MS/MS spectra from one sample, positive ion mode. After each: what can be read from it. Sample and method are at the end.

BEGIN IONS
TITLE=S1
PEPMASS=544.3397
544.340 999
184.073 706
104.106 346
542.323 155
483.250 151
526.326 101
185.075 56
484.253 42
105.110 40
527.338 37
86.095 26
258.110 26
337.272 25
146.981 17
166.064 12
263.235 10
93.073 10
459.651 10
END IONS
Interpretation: Probably LPC 20:4, C28H50NO7P, as [M+H]+. Estimated probability 0.72. tR 4.3 min.
Assigned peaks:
  104.106 = C5H14NO+
  184.073 = C5H15NO4P+
  544.340 = precursor

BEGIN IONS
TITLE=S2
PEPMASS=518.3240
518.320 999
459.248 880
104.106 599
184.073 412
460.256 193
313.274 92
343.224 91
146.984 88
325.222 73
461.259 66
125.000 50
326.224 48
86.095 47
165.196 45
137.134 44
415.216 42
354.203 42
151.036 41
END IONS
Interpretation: Probably LPC 16:0, C24H50NO7P, as [M+Na]+. Estimated probability 0.81. tR 4.4 min.
Assigned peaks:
  104.106 = C5H14NO+
  146.984 = C4H4O4P+
  313.274 = C19H37O3+
  343.224 = C15H36O6P+
  354.203 = C15H33NO6P+
  459.248 = C21H41NaO7P+ (loss of C3H9N)
  518.320 = precursor

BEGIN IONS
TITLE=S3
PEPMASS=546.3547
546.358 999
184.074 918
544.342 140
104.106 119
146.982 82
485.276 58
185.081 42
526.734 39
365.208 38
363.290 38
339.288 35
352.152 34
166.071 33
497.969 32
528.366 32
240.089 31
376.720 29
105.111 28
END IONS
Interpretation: A weak lead: LPC 20:3, C28H52NO7P, [M+H]+. Estimated probability 0.58. tR 4.4 min.
Assigned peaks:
  184.074 = C5H15NO4P+
  185.081 = C9H13O4+
  363.290 = C23H39O3+
  365.208 = C17H34O6P+
  546.358 = precursor

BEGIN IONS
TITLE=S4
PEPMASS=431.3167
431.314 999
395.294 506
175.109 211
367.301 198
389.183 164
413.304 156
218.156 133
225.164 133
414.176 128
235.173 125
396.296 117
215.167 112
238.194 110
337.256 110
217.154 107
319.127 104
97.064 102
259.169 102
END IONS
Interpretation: Ion formula probably C27H43O4+. tR 4.4 min.

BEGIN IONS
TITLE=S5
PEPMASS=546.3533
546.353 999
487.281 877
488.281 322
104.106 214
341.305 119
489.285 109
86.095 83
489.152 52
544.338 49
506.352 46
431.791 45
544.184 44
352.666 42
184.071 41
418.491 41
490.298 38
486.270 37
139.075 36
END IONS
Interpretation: A weak lead: LPC 18:0, C26H54NO7P, [M+Na]+. This scan alone may not settle the call. Estimated probability 0.62. tR 4.7 min.
Assigned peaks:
  139.075 = C8H11O2+
  341.305 = C21H41O3+
  487.281 = C23H45NaO7P+ (loss of C3H9N)
  546.353 = precursor

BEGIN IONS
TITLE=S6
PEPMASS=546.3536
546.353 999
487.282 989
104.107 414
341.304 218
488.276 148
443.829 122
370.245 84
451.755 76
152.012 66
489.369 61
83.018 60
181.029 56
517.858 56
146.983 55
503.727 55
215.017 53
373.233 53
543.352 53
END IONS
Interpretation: Ion formula C26H54NNaO7P+; adduct and structure open. tR 4.7 min.

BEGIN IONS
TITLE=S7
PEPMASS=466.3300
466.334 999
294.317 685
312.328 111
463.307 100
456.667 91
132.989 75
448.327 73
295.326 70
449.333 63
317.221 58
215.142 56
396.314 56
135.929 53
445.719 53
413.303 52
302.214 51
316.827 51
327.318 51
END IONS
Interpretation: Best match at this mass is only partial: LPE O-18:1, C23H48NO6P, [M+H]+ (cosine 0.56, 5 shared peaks). Formula candidates: C23H49NO6P+ (41% of fragment height). tR 4.8 min.

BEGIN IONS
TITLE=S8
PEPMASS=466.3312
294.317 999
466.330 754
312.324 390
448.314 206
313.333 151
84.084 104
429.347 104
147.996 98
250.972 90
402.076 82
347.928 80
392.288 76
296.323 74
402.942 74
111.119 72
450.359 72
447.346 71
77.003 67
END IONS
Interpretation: Ion formula probably C23H49NO6P+. tR 4.8 min.

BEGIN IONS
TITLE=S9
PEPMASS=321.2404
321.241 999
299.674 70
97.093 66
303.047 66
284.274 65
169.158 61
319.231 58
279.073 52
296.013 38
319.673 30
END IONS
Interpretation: Ion formula C18H34NaO3+; adduct and structure open. This ion alone may not settle the call. tR 4.8 min.

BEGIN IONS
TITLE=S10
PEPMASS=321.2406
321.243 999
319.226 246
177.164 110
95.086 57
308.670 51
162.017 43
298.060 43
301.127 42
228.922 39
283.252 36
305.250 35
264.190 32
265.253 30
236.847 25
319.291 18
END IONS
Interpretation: Ion formula C20H33O3+; adduct and structure open. This scan alone may not settle the call. tR 4.8 min.

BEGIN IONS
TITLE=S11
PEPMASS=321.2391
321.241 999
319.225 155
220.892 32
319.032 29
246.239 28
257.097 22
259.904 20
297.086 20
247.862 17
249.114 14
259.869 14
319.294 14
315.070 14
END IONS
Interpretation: Ion formula probably C18H34NaO3+. This ion alone may not settle the call. tR 4.8 min.

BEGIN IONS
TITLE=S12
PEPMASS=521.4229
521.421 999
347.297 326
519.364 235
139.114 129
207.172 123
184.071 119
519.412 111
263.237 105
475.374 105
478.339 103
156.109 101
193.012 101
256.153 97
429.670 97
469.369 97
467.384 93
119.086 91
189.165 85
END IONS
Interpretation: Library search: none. No formula scored well. By mass alone: 119.086 C9H11+. tR 5.0 min.

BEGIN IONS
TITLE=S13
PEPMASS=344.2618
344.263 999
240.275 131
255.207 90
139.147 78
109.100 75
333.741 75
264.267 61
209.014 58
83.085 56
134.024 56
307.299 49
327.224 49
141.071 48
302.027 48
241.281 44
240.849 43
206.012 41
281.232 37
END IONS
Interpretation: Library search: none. No formula scored well. By mass alone: 139.147 C10H19+, 83.085 C6H11+. tR 5.0 min.

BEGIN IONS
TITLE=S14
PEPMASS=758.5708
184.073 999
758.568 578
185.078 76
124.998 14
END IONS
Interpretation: A weak lead: PC 34:2, C42H80NO8P, [M+H]+. Estimated probability 0.54. tR 5.0 min.
Assigned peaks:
  184.073 = C5H15NO4P+
  758.568 = precursor

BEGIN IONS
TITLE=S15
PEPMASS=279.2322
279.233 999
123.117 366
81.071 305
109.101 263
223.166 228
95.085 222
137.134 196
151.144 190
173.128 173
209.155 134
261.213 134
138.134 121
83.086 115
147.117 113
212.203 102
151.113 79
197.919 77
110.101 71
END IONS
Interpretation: Ion formula C18H31O2+; adduct and structure open. tR 5.0 min.

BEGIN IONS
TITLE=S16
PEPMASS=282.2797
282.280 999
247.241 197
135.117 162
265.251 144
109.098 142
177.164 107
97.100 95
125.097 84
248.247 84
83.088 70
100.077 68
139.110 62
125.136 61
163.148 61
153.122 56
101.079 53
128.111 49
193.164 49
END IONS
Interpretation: Probably FA 18:1 amide, C18H35NO, as [M+H]+. tR 5.2 min.

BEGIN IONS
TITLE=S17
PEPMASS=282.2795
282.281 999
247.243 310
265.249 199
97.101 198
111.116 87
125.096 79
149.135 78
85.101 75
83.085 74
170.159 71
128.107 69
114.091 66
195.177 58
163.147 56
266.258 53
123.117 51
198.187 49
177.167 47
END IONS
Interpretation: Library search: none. No formula scored well. By mass alone: 125.096 C8H13O+, 123.117 C9H15+, 114.091 C6H12NO+, 111.116 C8H15+, 97.101 C7H13+, 85.101 C6H13+, 83.085 C6H11+. tR 5.2 min.

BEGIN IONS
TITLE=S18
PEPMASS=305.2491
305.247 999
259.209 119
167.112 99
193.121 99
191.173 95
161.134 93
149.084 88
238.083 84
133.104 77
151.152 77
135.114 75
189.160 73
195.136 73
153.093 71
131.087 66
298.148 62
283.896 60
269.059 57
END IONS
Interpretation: Ion formula probably C20H33O2+. This scan alone may not settle the call. tR 5.2 min.

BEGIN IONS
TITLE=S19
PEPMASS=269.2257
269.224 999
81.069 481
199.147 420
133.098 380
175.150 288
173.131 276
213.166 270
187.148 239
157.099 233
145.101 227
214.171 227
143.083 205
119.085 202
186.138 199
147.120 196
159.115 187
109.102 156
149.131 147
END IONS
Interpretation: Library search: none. No formula scored well. By mass alone: 145.101 C11H13+, 119.085 C9H11+, 109.102 C8H13+, 81.069 C6H9+. tR 5.2 min.

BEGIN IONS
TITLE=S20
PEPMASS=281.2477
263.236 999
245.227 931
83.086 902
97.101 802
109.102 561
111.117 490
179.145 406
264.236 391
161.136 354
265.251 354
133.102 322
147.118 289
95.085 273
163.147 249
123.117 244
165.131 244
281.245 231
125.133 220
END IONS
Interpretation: Likely formula C18H32O2 ([M+H]+, ion C18H33O2+). Class: Fatty Acyls. Estimated probability 0.79. tR 5.3 min.
Assigned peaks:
  83.086 = C6H11+
  95.085 = C7H11+
  97.101 = C7H13+
  109.102 = C8H13+
  111.117 = C8H15+
  123.117 = C9H15+
  125.133 = C9H17+
  133.102 = C10H13+
  147.118 = C11H15+
  263.236 = C18H31O+ (loss of H2O)
  281.245 = precursor

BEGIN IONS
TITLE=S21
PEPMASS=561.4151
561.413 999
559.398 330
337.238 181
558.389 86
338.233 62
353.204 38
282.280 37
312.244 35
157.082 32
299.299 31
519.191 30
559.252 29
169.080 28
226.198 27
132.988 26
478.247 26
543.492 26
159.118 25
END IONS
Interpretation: Ion formula probably C34H57O6+. tR 5.3 min.

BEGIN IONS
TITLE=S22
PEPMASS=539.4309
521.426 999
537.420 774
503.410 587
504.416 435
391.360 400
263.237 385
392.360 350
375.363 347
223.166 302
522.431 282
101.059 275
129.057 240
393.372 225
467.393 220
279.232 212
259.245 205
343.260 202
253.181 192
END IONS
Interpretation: Ion formula probably C32H59O6+. This scan alone may not settle the call. tR 5.3 min.

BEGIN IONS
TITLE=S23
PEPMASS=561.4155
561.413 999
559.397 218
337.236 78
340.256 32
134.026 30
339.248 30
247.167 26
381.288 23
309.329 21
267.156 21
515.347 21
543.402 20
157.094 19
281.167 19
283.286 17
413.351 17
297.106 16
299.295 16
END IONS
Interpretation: Ion formula probably C32H58NaO6+. This scan alone may not settle the call. tR 5.3 min.

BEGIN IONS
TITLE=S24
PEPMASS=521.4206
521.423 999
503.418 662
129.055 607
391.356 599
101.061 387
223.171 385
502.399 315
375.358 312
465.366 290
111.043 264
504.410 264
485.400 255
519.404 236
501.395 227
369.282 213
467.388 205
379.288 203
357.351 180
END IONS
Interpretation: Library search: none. No formula scored well. Mass differences fit 2 H2O to 485.400, 3 H2O to 467.388. By mass alone: 129.055 C6H9O3+. tR 5.4 min.

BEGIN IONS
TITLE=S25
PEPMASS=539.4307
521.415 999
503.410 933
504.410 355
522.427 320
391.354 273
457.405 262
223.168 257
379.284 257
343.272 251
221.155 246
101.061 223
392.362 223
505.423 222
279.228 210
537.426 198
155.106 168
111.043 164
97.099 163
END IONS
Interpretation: Ion formula probably C32H59O6+. tR 5.4 min.

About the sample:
Source: Homo sapiens
Instrument: maXis
Preparation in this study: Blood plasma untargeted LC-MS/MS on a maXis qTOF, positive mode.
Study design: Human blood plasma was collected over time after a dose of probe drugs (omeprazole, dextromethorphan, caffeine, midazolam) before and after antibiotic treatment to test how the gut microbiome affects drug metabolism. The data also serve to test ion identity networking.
Sample: time: 000 min after dosing; clinical group: before antibiotics; method: LC-MS/MS positive mode maXis; material: blood plasma; treatment: probe drugs (omeprazole, dextromethorphan, caffeine, midazolam)
Data set: INN - Drug Metabolism Blood
